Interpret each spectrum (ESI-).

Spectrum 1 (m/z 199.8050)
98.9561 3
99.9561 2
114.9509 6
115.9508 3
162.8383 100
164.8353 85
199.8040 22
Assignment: Likely inorganic or metal-containing ion. A better scan would help confirm this. Confidence 0.78. RT = 80 s Energy setting: 35.

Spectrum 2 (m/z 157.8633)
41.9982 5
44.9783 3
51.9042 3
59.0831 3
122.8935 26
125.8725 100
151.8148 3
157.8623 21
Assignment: Likely inorganic or metal-containing ion. A better scan would help confirm this. Confidence 0.78. RT = 80 s Energy setting: 35.

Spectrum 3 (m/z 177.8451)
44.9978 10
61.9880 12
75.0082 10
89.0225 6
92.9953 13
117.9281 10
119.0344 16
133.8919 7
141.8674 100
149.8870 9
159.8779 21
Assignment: Likely inorganic or metal-containing ion. A better scan would help confirm this. Confidence 0.78. RT = 80 s Energy setting: 35.

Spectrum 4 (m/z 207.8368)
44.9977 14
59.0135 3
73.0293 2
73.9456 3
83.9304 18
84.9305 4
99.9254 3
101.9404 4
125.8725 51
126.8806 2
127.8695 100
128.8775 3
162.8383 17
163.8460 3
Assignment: Likely inorganic or metal-containing ion. Confidence 0.80. RT = 81 s Energy setting: 35.

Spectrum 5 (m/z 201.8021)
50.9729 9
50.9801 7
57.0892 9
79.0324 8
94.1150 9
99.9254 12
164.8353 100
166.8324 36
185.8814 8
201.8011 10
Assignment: Likely inorganic or metal-containing ion. Confidence 0.80. RT = 81 s Energy setting: 35.

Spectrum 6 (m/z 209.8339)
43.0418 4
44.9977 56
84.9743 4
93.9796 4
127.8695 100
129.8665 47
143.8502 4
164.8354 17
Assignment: Likely inorganic or metal-containing ion. Confidence 0.80. RT = 81 s Energy setting: 35.

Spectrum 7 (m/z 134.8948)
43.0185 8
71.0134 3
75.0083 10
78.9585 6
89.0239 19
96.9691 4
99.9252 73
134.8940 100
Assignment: Likely inorganic or metal-containing ion. A better scan would help confirm this. Confidence 0.78. RT = 81 s Energy setting: 35.

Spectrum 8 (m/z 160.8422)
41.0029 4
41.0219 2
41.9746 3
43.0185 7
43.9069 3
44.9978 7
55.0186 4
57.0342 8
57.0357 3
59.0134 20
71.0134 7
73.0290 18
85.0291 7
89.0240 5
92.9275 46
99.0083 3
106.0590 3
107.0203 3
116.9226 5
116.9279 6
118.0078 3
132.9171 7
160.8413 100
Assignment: Formula: undetermined. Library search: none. RT = 81 s Energy setting: 35.

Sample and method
Sample origin: Homo sapiens
MS platform: Thermo Orbitrap Fusion Lumos Tribrid
Material: bone marrow serum
Method: reversed-phase negative
Time: day 28 after CAR T infusion
Clinical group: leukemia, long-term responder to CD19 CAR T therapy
Treatment: CD19 CAR T cell therapy
Sample: sample source: Bone marrow serum
Title: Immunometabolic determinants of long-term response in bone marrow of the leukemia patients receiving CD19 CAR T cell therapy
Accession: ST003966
